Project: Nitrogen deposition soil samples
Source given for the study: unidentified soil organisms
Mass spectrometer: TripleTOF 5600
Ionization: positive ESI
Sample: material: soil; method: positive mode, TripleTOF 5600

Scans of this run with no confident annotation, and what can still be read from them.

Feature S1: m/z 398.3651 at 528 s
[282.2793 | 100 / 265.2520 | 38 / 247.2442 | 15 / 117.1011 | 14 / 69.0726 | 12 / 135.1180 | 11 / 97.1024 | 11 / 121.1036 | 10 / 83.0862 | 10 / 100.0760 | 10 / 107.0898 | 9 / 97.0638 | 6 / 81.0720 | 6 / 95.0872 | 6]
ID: Formula candidates: C24H48NO3+ (score 0.57, explains 64%). If right, neutral C24H47NO3, [M+H]+. If C24H48NO3+: fragment formulas: 282.2793 C18H36NO+, 265.2520 C18H33O+, 135.1180 C10H15+, 100.0760 C5H10NO+, 97.1024 C7H13+, 97.0638 C6H9O+, 95.0872 C7H11+, 83.0862 C6H11+.

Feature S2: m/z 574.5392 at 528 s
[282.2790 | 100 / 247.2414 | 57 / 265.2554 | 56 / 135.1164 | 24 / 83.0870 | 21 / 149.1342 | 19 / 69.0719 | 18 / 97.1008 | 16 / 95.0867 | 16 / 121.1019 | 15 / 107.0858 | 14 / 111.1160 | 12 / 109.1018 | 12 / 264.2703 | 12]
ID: By mass alone: 149.1342 C11H17+, 121.1019 C9H13+, 111.1160 C8H15+, 109.1018 C8H13+, 107.0858 C8H11+, 97.1008 C7H13+, 95.0867 C7H11+, 83.0870 C6H11+. Formula candidates: C34H72NO5+ (score 0.48, explains 84%).

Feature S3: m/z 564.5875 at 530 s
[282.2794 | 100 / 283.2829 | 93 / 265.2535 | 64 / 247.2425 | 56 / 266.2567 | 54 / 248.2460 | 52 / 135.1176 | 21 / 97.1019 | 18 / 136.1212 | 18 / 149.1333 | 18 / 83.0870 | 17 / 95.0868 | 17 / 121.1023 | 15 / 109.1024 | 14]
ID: By mass alone: 149.1333 C11H17+, 135.1176 C10H15+, 121.1023 C9H13+, 109.1024 C8H13+, 97.1019 C7H13+, 95.0868 C7H11+, 83.0870 C6H11+.

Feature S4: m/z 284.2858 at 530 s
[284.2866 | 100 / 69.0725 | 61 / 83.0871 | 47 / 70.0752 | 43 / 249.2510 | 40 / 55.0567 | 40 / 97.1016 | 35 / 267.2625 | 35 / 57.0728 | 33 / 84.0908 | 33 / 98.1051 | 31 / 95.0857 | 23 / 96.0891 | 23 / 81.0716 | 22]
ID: By mass alone: 83.0871 C6H11+, 81.0716 C6H9+.

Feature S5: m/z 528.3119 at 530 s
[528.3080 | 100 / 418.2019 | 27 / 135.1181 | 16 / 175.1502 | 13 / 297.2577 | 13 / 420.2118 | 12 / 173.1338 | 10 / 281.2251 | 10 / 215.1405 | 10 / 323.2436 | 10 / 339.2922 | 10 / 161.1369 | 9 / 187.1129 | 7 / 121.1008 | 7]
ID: By mass alone: 135.1181 C10H15+. Formula candidates: C26H46N3O6S+ (score 0.09, explains 91%).

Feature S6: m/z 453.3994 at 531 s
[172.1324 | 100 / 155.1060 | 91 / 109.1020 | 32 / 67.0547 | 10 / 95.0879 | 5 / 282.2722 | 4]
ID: By mass alone: 109.1020 C8H13+, 67.0547 C5H7+.

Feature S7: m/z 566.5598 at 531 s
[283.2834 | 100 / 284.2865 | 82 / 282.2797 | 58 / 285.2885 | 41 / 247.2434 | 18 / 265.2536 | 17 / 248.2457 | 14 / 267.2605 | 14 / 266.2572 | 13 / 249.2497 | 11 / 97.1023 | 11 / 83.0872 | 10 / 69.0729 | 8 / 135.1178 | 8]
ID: By mass alone: 135.1178 C10H15+, 97.1023 C7H13+, 83.0872 C6H11+.

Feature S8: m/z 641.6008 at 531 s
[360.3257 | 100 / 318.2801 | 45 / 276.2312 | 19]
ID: Formula candidates: C42H77N2O2+ (score 0.42, explains 72%).

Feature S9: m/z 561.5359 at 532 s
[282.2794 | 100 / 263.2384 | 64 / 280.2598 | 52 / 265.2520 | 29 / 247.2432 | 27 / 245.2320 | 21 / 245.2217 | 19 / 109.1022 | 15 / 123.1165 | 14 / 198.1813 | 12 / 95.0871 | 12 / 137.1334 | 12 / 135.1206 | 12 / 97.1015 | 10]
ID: By mass alone: 137.1334 C10H17+, 109.1022 C8H13+, 97.1015 C7H13+, 95.0871 C7H11+.

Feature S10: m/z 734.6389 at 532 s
[681.5872 | 100 / 717.6139 | 65 <C44H81N2O5+ (NH3 lost)> / 663.5865 | 35 <C44H75N2O2+ (H9NO3 lost)> / 699.5922 | 25 / 384.3235 | 19 / 417.3466 | 17 <C26H45N2O2+> / 355.2902 | 9 / 399.3358 | 8 <C26H43N2O+> / 400.3300 | 8 / 401.3550 | 8 <C26H45N2O+> / 382.3161 | 8 / 372.3265 | 8 / 682.6088 | 7 <C40H80N3O5+ (C4H4 lost)> / 105.0694 | 6 <C8H9+>]
ID: Best ion formula, uncertain: C44H84N3O5+. Another ion of the same compound would help confirm this.

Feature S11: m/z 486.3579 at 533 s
[264.1592 | 100 <C15H22NO3+> / 165.0559 | 45 <C9H9O3+> / 150.0914 | 34 <C9H12NO+> / 486.3608 | 24 <C30H48NO4+ (precursor)> / 218.1535 | 22 <C14H20NO+> / 418.2965 | 14 <C25H40NO4+ (C5H8 lost)> / 196.0975 | 14 <C10H14NO3+> / 123.0447 | 11 <C7H7O2+> / 372.2919 | 10 <C24H38NO2+> / 440.3469 | 8 / 147.0454 | 8 <C9H7O2+> / 458.3666 | 4 <C29H48NO3+ (CO lost)> / 119.0481 | 4 <C8H7O+>]
ID: [M+H]+ of C30H47NO4, probably Melearoride A, CCCCCC1CCC(C)CCCCC(=O)N(C)C(Cc2ccc(OCC=C(C)C)cc2)C(=O)O1.
Possible structures for C30H47NO4 [M+H]+ (probability): Melearoride A, CCCCCC1CCC(C)CCCCC(=O)N(C)C(Cc2ccc(OCC=C(C)C)cc2)C(=O)O1: 74% | other: 26%

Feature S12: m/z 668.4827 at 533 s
[282.2776 | 100 <C18H36NO+> / 173.1324 | 85 <C13H17+> / 95.0857 | 74 <C7H11+> / 81.0704 | 67 <C6H9+> / 244.1921 | 59 / 228.1930 | 52 / 245.1935 | 47 <C14H29OS+> / 131.0844 | 46 / 163.1472 | 45 / 174.1353 | 41 / 93.0713 | 39 <C7H9+> / 209.1806 | 35 / 149.1306 | 31 / 107.0855 | 31 <C8H11+>]
ID: Best ion formula, uncertain: C43H67NNaOS+.

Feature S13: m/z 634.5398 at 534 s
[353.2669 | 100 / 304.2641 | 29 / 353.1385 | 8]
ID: Best ion formula, uncertain: C37H73NNaO5+. Another ion of the same compound would help confirm this.

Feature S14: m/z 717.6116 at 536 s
[681.5934 | 100 <C44H77N2O3+ (2 H2O lost)> / 663.5807 | 45 <C44H75N2O2+ (3 H2O lost)> / 717.6171 | 32 <C44H81N2O5+ (precursor)> / 699.5995 | 30 <C44H79N2O4+ (H2O lost)> / 384.3244 | 30 / 401.3539 | 24 <C26H45N2O+> / 417.3403 | 20 <C27H45O3+> / 400.3238 | 18 <C26H42NO2+> / 382.3096 | 11 <C26H40NO+> / 399.3376 | 7 <C26H43N2O+> / 417.3612 | 7 / 372.3245 | 6 / 105.0700 | 5 <C8H9+>]
ID: Likely formula C44H80N2O5 ([M+H]+, ion C44H81N2O5+).

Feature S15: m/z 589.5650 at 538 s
[282.2805 | 100 <C18H36NO+> / 308.2945 | 62 <C20H38NO+> / 291.2682 | 51 <C20H35O+> / 265.2535 | 18 <C18H33O+> / 273.2573 | 17 <C20H33+> / 247.2439 | 13 <C18H31+> / 95.0865 | 10 <C7H11+> / 109.1015 | 10 <C8H13+> / 83.0868 | 9 <C6H11+> / 97.1022 | 8 <C7H13+> / 135.1177 | 8 <C10H15+> / 123.1184 | 8 <C9H15+> / 149.1348 | 6 / 121.1014 | 6 <C9H13+>]
ID: Best ion formula, uncertain: C38H73N2O2+.

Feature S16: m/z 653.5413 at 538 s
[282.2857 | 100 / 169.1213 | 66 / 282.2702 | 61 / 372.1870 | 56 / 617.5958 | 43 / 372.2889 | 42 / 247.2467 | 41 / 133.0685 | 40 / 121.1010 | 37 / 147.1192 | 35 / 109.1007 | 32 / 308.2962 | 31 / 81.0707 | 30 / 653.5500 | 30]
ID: By mass alone: 81.0707 C6H9+.

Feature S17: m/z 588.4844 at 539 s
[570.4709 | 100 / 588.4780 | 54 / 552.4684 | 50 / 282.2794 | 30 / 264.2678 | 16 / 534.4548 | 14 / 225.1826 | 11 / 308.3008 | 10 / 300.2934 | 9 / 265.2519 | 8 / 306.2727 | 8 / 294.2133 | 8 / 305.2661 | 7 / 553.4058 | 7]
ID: Mass differences fit H2O to 570.4709, 3 H2O to 534.4548.

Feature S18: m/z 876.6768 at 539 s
[859.6516 | 100 <C48H91O12+ (NH3 lost)> / 269.2116 | 76 <C16H29O3+> / 251.2025 | 72 <C16H27O2+> / 841.6333 | 47 / 537.4155 | 44 / 181.1599 | 27 <C12H21O+> / 287.2214 | 20 <C16H31O4+> / 555.4222 | 19 <C32H59O7+> / 823.6231 | 15 / 805.6063 | 13 <C44H85O12+ (C4H9N lost)> / 519.4076 | 11 / 282.2816 | 10 <C18H36NO+> / 223.2086 | 9 / 163.1480 | 8 <C12H19+>]
ID: Best ion formula, uncertain: C48H94NO12+.

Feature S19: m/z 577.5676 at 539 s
[296.2941 | 100 <C19H38NO+> / 282.2777 | 59 <C18H36NO+> / 265.2534 | 21 <C18H33O+> / 279.2694 | 15 <C19H35O+> / 283.2664 | 14 <C18H35O2+> / 247.2451 | 6 / 247.2321 | 5 / 109.1007 | 5 <C8H13+> / 95.0854 | 5 <C7H11+> / 261.2585 | 5 <C19H33+> / 97.1002 | 5 <C7H13+> / 256.2658 | 5 <C16H34NO+> / 137.1320 | 5 <C10H17+> / 512.5026 | 5]
ID: Best ion formula, uncertain: C37H73N2O2+.

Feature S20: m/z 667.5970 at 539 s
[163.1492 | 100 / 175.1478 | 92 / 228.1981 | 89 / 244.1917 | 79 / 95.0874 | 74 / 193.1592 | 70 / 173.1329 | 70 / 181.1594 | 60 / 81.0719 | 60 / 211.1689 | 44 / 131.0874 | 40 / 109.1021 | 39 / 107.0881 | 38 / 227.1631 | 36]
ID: By mass alone: 163.1492 C12H19+, 109.1021 C8H13+. Formula candidates: C40H79N2O5+ (score 0.15, explains 76%).

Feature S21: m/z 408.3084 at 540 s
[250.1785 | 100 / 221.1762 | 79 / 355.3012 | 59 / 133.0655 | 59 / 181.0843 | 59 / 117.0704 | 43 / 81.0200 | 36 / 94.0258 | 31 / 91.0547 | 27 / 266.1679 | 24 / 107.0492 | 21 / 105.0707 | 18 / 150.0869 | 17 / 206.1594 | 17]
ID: By mass alone: 117.0704 C9H9+, 105.0707 C8H9+, 91.0547 C7H7+. Commonly read as 91.0547 (benzyl or tropylium), though other structures fit.

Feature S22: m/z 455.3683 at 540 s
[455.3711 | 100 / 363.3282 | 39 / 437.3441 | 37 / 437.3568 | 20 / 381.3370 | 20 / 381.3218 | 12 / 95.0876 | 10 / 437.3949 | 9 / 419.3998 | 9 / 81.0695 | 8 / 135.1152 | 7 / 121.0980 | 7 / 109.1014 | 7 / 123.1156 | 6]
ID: Mass differences fit H2O to 437.3568.

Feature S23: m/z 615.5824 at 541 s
[308.2960 | 100 <C20H38NO+> / 291.2668 | 70 <C20H35O+> / 580.4675 | 49 / 273.2592 | 46 <C20H33+> / 133.1016 | 27 <C10H13+> / 123.1177 | 20 <C9H15+> / 151.1526 | 20 / 142.1233 | 16 <C8H16NO+> / 111.1233 | 16 / 109.1000 | 16 <C8H13+> / 175.1473 | 16 <C13H19+> / 282.2755 | 14 / 95.0844 | 13 <C7H11+> / 597.4291 | 12]
ID: A weak lead: FA 20:2 amide, C20H37NO, [2M+H]+. Another ion of the same compound would help confirm this.

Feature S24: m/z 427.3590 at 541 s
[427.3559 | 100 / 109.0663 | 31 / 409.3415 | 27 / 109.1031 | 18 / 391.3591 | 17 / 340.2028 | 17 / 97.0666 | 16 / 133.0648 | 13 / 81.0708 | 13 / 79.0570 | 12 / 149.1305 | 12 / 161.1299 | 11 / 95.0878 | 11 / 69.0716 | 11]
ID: Best ion formula, uncertain: C29H47O2+.

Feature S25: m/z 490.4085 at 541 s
[455.3716 | 100 <C27H51O5+ (H2O + NH3 lost)> / 437.3591 | 62 / 363.3242 | 13 <C24H43O2+> / 381.3354 | 12 <C24H45O3+> / 345.3133 | 5 <C24H41O+> / 95.0878 | 5 / 81.0714 | 4 <C6H9+> / 203.1815 | 4 <C15H23+>]
ID: A weak lead: MG 24:1;O2, C27H52O6, [M+NH4]+.

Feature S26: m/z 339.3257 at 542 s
[135.1171 | 100 <C10H15+> / 95.0860 | 84 <C7H11+> / 83.0868 | 83 <C6H11+> / 69.0711 | 79 <C5H9+> / 121.1033 | 79 / 149.1305 | 76 / 93.0718 | 74 / 81.0720 | 72 / 303.2971 | 70 / 97.1012 | 70 <C7H13+> / 71.0858 | 65 <C5H11+> / 107.0854 | 62 <C8H11+> / 57.0718 | 61 / 321.3151 | 59 <C22H41O+ (H2O lost)>]
ID: Tentatively 8-hydroxydocosanoic acid, CCCCCCCCCCCCCCC(O)CCCCCCC(=O)O or a related isomer (C22H44O3, [M+H-H2O]+). Likely class: Fatty Acyls.

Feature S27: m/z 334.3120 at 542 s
[317.2896 | 100 / 81.0710 | 78 <C6H9+> / 95.0853 | 68 <C7H11+> / 67.0555 | 46 <C5H7+> / 83.0877 | 42 / 107.0870 | 30 <C8H11+> / 289.2967 | 26 / 79.0550 | 26 <C6H7+> / 121.1020 | 21 <C9H13+> / 93.0710 | 17 <C7H9+> / 100.1210 | 15 / 165.1263 | 15 <C11H17O+> / 293.2573 | 13 / 69.0726 | 13]
ID: Ion formula C22H40NO+; adduct and structure open.

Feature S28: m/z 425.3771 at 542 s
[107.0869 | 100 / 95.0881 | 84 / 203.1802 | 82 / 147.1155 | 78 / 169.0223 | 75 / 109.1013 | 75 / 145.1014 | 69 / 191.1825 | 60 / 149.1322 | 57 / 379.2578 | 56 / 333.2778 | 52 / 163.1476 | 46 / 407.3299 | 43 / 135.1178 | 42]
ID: Ion formula C30H49O+; adduct and structure open.

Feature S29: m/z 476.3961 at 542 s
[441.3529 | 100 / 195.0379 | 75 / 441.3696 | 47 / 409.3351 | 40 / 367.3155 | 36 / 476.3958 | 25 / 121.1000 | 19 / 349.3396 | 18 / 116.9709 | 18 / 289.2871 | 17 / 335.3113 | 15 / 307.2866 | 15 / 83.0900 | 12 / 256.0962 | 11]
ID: Unassigned.
